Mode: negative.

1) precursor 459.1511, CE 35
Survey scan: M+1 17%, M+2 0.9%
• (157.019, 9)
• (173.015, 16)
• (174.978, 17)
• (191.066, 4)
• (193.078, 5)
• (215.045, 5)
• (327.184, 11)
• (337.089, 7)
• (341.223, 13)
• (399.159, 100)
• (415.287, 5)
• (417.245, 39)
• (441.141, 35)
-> Tentative composition C20H27O12-. A better scan would help confirm this. Much of the strong signal is not assigned to this ion. Eluted at 38.6 min.

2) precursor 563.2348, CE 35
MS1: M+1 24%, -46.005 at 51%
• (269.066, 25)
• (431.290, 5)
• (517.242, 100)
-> Tentative composition C25H39O14-. A better scan would help confirm this. Much of the strong signal is not assigned to this ion. Eluted at 38.4 min.

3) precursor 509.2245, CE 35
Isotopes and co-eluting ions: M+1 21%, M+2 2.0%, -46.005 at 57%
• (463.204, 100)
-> Tentative composition C22H37O13-. Another ion of the same compound would help confirm this. Much of the strong signal is not assigned to this ion. Eluted at 38.3 min.

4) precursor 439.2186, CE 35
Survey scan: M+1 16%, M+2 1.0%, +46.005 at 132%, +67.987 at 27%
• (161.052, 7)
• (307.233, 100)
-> Formula candidates: C23H36ClN2O2S-, score 0.08. Eluted at 38.5 min.

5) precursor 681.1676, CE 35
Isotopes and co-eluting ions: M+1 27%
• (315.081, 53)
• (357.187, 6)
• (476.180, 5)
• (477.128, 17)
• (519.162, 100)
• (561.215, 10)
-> Tentative composition C30H33O18-. A better scan would help confirm this. Eluted at 38.8 min.

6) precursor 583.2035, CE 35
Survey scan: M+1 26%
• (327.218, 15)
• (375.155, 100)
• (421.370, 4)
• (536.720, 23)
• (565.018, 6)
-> Tentative composition C27H35O14-. A better scan would help confirm this. Much of the strong signal is not assigned to this ion. Eluted at 38.4 min.

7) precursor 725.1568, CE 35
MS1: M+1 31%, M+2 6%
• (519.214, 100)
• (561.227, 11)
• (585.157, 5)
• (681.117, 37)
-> Tentative composition C31H33O20-. A better scan would help confirm this. Much of the strong signal is not assigned to this ion. Eluted at 38.7 min.

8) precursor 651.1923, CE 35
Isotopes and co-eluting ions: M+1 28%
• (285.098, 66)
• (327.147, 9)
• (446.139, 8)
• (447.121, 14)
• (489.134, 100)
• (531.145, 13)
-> Tentative composition C30H35O16-. A better scan would help confirm this. Much of the strong signal is not assigned to this ion. Eluted at 38.6 min.

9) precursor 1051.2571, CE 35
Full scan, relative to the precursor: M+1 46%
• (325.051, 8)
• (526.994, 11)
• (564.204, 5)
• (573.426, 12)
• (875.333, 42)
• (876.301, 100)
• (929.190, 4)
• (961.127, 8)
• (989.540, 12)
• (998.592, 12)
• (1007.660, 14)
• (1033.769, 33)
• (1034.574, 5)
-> Tentative composition C46H51O28-. A better scan would help confirm this. Much of the strong signal is not assigned to this ion. Eluted at 38.7 min.

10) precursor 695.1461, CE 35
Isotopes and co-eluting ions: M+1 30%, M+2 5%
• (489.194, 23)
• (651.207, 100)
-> Tentative composition C30H31O19-. A better scan would help confirm this. Much of the strong signal is not assigned to this ion. Eluted at 38.4 min.

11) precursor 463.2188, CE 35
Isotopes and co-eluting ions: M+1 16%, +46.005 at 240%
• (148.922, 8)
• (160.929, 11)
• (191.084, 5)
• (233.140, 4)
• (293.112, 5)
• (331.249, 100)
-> Tentative composition C21H35O11-. A better scan would help confirm this. (p = 0.74). Eluted at 38.4 min.
Fragment ions: 233.140 = C11H21O5-; 331.249 = C18H35O5-

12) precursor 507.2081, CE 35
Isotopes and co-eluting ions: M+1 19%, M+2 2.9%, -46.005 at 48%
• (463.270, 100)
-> Tentative composition C22H35O13-. A better scan would help confirm this. Much of the strong signal is not assigned to this ion. Eluted at 38.3 min.

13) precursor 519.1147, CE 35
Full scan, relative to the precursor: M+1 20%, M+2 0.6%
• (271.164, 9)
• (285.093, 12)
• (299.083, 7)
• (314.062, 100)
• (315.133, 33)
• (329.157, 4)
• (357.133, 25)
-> Tentative composition C24H23O13-. May be an in-source fragment. Eluted at 38.8 min.

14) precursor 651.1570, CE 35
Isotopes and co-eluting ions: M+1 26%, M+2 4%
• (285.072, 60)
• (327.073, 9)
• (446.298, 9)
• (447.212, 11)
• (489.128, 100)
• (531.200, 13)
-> Tentative composition C29H31O17-. Eluted at 38.4 min.

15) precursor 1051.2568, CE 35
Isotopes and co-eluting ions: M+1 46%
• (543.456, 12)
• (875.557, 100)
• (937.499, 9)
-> Tentative composition C46H51O28-. A better scan would help confirm this. Much of the strong signal is not assigned to this ion. Eluted at 38.8 min.

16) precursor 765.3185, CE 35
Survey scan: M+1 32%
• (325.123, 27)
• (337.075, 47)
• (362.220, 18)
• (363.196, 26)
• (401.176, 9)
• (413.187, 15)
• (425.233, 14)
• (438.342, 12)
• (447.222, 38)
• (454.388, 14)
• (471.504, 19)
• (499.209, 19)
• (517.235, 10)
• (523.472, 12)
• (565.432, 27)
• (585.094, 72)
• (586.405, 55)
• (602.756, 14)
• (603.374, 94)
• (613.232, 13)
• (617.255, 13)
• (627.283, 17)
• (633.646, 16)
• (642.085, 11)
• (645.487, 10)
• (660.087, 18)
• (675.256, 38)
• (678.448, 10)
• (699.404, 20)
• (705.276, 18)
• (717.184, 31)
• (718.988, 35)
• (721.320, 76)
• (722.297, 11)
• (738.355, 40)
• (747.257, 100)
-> Tentative composition C34H53O19-. A better scan would help confirm this. Much of the strong signal is not assigned to this ion. Eluted at 38.6 min.

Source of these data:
Listed for the study as a whole: Petroselinum crispum, blank sample
MS platform: LTQ-FT (Thermo Fisher Scientific)
Run details: organism: Petroselinum crispum; tissue: shoot; cultivar: Paramount; treatment: greenhouse grown, 34S labeled
Data set: LC-MS analysis of parsley
